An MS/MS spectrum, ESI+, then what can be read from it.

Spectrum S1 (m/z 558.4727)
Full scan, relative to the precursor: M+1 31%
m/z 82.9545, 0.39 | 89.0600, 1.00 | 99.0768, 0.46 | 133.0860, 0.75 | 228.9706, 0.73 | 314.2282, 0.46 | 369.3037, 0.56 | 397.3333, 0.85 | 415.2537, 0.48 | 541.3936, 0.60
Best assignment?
Composition C32H64NO6+; not identified further. A better scan would help confirm this. Some main peaks are unassigned, so the spectrum may be mixed. It comes off at 19.3 min. Energy setting: 23.

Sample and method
Source: Homo sapiens
Instrument: Thermo Orbitrap Exploris 240
Preparation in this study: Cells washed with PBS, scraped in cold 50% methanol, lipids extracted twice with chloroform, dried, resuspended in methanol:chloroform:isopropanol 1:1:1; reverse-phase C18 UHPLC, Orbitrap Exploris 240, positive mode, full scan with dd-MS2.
Treatment: HCMV infection (TB40/E-GFP)
Material: cultured fibroblast cells
Strain: HFF-hTERT fibroblasts
Time: 48 hours post infection
Title: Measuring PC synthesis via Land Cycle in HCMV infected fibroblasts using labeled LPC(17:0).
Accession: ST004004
